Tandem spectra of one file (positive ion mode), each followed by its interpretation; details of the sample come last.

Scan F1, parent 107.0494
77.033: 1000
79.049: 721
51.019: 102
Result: Composition C7H7O+; not identified further. Much of the strong signal is not assigned to this ion.

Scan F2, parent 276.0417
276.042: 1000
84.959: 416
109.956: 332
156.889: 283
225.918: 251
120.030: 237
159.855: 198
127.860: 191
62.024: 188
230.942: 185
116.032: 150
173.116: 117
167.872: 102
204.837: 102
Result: Tentative composition C10H11N3NaO3S+.

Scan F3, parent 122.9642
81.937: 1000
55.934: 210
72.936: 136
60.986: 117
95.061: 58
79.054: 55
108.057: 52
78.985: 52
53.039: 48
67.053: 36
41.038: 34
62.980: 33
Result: Reads as inorganic or metal-containing ion. Confidence 0.80.

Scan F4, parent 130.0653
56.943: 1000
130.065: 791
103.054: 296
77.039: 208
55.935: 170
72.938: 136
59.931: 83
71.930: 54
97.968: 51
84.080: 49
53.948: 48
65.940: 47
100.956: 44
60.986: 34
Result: Composition C9H8N+; not identified further. May be an in-source fragment. Much of the strong signal is not assigned to this ion.

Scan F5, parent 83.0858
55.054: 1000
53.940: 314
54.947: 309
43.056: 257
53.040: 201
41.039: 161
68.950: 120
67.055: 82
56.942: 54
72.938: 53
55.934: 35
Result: Tentative composition C6H11+. The call may need more than this one scan.

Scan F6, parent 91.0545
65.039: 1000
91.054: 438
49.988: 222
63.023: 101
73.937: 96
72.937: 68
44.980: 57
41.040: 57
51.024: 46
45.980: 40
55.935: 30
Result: Tentative composition C7H7+. The call may need more than this one scan. Confidence 0.83.
Annotated peaks: 51.024: C4H3+ loss of C3H4; 63.023: C5H3+ loss of C2H4; 65.039: C5H5+ loss of C2H2; 91.054: C7H7+ (precursor)

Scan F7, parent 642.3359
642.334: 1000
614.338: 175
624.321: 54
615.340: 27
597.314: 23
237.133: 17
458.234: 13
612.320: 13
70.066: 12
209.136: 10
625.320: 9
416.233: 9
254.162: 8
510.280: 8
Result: Precursor loses CO to 614.338, CH3NO to 597.314. No confident formula. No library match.

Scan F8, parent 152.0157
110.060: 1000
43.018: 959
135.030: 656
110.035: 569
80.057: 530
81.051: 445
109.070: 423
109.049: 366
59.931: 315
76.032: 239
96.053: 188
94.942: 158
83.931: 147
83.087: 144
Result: No confident formula. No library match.

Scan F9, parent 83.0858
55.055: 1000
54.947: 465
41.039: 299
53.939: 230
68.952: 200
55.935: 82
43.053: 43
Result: Tentative composition C6H11+. This ion alone may not settle the call. Confidence 0.88.
Annotated peaks: 41.039: C3H5+ loss of C3H6; 43.053: C3H7+ loss of C3H4; 55.055: C4H7+ loss of C2H4

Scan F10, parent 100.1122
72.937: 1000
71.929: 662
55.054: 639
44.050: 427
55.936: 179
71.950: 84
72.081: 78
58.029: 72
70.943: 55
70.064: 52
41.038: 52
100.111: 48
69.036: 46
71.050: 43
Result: C6H14N+; most likely C6H13N as [M+H]+. No structure assigned. Much of the strong signal is not assigned to this ion.

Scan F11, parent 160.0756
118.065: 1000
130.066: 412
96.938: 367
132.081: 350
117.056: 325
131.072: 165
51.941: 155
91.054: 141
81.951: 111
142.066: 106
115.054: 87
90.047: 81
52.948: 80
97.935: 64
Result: Tentative composition C10H10NO+. The call may need more than this one scan. Confidence 0.56.
Candidates for C10H9NO [M+H]+, with the chance of each: Indole-3-acetaldehyde, O=CCc1c[nH]c2ccccc12 (0.20); not listed (0.80)
Annotated peaks: 91.054: C7H7+ loss of C3H3NO; 115.054: C9H7+ loss of CH3NO; 117.056: C8H7N+•; 118.065: C8H8N+ loss of C2H2O; 132.081: C9H10N+ loss of CO; 142.066: C10H8N+ loss of H2O

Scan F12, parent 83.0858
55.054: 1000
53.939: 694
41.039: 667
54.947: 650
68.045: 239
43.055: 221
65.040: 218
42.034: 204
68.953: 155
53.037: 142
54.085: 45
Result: Tentative composition C6H11+. This ion alone may not settle the call.

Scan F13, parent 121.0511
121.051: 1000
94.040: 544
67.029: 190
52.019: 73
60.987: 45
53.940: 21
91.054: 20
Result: Likely Purine, c1ncc2nc[nH]c2n1 (C5H4N4, [M+H]+). Likely class: Diazines. Confidence 0.80.
Candidates for C5H4N4 [M+H]+, with the chance of each: Purine, c1ncc2nc[nH]c2n1 (0.80); 4-aminopyrimidine-5-carbonitrile, N#Cc1cncnc1N (0.04); 1H-pyrrolo[2,3-d]imidazol-5-imine, N=C1C=c2[nH]cnc2=N1 (0.03); not listed (0.13)
Annotated peaks: 52.019: C3H2N+ loss of C2H3N3; 67.029: C3H3N2+ loss of C2H2N2; 94.040: C4H4N3+ loss of HCN; 121.051: C5H5N4+ (precursor)

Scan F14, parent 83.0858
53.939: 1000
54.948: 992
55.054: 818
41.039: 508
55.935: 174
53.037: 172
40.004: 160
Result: Tentative composition C6H11+. The call may need more than this one scan. Much of the strong signal is not assigned to this ion.

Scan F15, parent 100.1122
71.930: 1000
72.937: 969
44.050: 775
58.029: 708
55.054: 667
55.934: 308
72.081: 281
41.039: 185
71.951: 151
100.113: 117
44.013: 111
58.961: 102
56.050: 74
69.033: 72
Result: C6H14N+; most likely C6H13N as [M+H]+. No structure assigned. Much of the strong signal is not assigned to this ion.

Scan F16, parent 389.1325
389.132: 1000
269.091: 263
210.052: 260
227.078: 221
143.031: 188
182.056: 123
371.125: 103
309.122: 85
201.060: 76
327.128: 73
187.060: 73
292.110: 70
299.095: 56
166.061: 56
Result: C17H22N2NaO7+; most likely C17H22N2O7 as [M+Na]+. No structure assigned. Confidence 0.94.
Candidates for C17H22N2O7 [M+Na]+, with the chance of each: O=CC(NC(Cc1c[nH]c2ccccc12)C(=O)O)C(O)C(O)C(O)CO (in silico) (0.12); O=C(O)C(CC1=C2C=CC=CC2N=C1)NCC1(O)OCC(O)C(O)C1O (0.10); O=C(O)C(Cc1c[nH]c2ccccc12)NCC(=O)C(O)C(O)C(O)CO (0.03); not listed (0.75)
Annotated peaks: 143.031: C4H8NaO4+; 182.056: C9H10O4+•; 187.060: C8H11O5+; 210.052: C11H9NNaO2+; 227.078: C11H12N2NaO2+; 389.132: C17H22N2NaO7+ (precursor)

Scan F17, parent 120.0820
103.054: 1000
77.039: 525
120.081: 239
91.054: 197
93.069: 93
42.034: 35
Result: Precursor loses NH3 to 103.054. Small ions: 103.054 C8H7+, 93.069 C7H9+, 91.054 C7H7+, 77.039 C6H5+. Often a marker: 91.054 (benzyl or tropylium); isomers are possible. No confident formula. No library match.

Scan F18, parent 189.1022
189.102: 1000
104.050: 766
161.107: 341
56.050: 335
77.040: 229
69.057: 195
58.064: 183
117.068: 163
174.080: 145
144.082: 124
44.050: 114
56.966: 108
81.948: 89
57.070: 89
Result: Tentatively Antipyrine, Cc1cc(=O)n(-c2ccccc2)n1C (C11H12N2O, [M+H]+). Confidence 0.58.
Candidates for C11H12N2O [M+H]+, with the chance of each: Antipyrine, Cc1cc(=O)n(-c2ccccc2)n1C (0.58); not listed (0.42)
Annotated peaks: 44.050: C2H6N+; 56.050: C3H6N+; 57.070: C4H9+; 58.064: C3H8N+; 77.040: C6H5+; 104.050: C7H6N+ loss of C4H7NO; 144.082: C10H10N+ loss of CH3NO; 161.107: C10H13N2+ loss of CO; 189.102: C11H13N2O+ (precursor)

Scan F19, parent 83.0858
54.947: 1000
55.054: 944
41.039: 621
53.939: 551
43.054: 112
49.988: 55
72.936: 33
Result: Composition C6H11+; not identified further. Confidence 0.94.
Annotated peaks: 41.039: C3H5+ loss of C3H6; 43.054: C3H7+ loss of C3H4; 55.054: C4H7+ loss of C2H4

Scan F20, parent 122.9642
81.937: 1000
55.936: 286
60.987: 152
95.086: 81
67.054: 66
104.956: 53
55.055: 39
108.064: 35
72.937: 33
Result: Reads as inorganic or metal-containing ion. Confidence 0.80.

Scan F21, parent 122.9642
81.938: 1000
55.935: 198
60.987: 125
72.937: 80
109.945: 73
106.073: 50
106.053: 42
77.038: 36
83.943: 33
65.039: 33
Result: Reads as inorganic or metal-containing ion. Confidence 0.80.

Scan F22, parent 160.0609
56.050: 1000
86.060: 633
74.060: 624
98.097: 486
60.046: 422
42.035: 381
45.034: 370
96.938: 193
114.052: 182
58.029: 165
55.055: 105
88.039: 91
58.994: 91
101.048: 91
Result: Tentative composition C6H10NO4+. The call may need more than this one scan. Confidence 0.83.
Candidates, with the chance of each: 2-(2-oxomorpholin-4-yl)acetic acid, O=C(O)CN1CCOC(=O)C1 as [M+H]+ (0.23); N-(2-hydroxyethyl)iminodiacetic acid, O=C(O)CN(CCO)CC(=O)O as [M+H-H2O]+ (0.16); 4-(2-hydroxyethyl)morpholine-2,5-dione, O=C1CN(CCO)C(=O)CO1 as [M+H]+ (0.05); not listed (0.56)
Annotated peaks: 42.035: C2H4N+; 45.034: C2H5O+; 55.055: C4H7+; 56.050: C3H6N+; 58.029: C2H4NO+; 74.060: C3H8NO+ loss of C3H2O3; 86.060: C4H8NO+ loss of C2H2O3; 88.039: C3H6NO2+ loss of C3H4O2

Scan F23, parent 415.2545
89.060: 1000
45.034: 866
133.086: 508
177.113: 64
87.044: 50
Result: Likely Nonaethylene glycol, OCCOCCOCCOCCOCCOCCOCCOCCOCCO (C18H38O10, [M+H]+). Likely class: Organooxygen compounds. Confidence 0.72.
Candidates for C18H38O10 [M+H]+, with the chance of each: Nonaethylene glycol, OCCOCCOCCOCCOCCOCCOCCOCCOCCO (0.72); not listed (0.28)
Annotated peaks: 45.034: C2H5O+; 87.044: C4H7O2+; 89.060: C4H9O2+ (*CCOCCO); 133.086: C6H13O3+ (*CCOCCOCCO); 177.113: C8H17O4+ (*CCOCCOCCOCCO)

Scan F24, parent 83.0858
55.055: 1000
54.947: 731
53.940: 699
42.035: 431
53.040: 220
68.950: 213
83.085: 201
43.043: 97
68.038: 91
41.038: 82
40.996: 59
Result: Tentative composition C6H11+. This ion alone may not settle the call.

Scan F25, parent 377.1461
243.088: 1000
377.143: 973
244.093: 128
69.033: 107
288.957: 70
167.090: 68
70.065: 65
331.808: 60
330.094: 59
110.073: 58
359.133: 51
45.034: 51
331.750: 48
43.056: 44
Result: Tentatively Riboflavin, Cc1cc2nc3c(=O)[nH]c(=O)nc-3n(CC(O)C(O)C(O)CO)c2cc1C (C17H20N4O6, [M+H]+). Confidence 0.58.
Candidates for C17H20N4O6 [M+H]+, with the chance of each: Riboflavin, Cc1cc2nc3c(=O)[nH]c(=O)nc-3n(CC(O)C(O)C(O)CO)c2cc1C (0.58); Cc1ccc2c(nc3c(=O)[nH]c(=O)nc-3n2CC(O)C(O)C(O)CO)c1C (0.06); C=c1nc2c(c(=O)[nH]1)=Nc1cc(C)c(O)cc1N2CC(O)C(O)C(O)CO (0.04); not listed (0.32)
Annotated peaks: 45.034: C2H5O+; 69.033: C4H5O+; 70.065: C4H8N+; 243.088: C12H11N4O2+; 377.143: C17H21N4O6+ (precursor)

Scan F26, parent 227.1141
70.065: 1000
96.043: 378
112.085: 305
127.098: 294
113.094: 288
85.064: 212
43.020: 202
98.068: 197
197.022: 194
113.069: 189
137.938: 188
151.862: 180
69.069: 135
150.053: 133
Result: Tentative composition C9H15N4O3+. May be an in-source fragment. Confidence 0.84.
Annotated peaks: 69.069: C5H9+; 70.065: C4H8N+; 127.098: C5H11N4+; 150.053: C6H6N4O+•

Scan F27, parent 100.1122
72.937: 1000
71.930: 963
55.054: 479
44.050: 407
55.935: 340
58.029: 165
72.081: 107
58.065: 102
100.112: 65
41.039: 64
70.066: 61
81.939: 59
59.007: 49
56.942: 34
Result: C6H14N+; most likely C6H13N as [M+H]+. No structure assigned. Much of the strong signal is not assigned to this ion.

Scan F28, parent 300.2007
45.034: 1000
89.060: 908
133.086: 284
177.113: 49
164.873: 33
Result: Small ions: 89.060 C4H9O2+. Often a marker: 89.060 (polyethylene glycol unit); isomers are possible. No confident formula. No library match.

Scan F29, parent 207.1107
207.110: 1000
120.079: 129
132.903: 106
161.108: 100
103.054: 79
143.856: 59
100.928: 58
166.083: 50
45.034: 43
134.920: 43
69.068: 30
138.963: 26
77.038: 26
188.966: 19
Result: Small ions: 103.054 C8H7+, 77.038 C6H5+, 45.034 C2H5O+. No confident formula. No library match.

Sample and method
Source: Homo sapiens
Acquired on: 6545 Q-TOF LC/MS
Dose: 10 uL injection
Dataset: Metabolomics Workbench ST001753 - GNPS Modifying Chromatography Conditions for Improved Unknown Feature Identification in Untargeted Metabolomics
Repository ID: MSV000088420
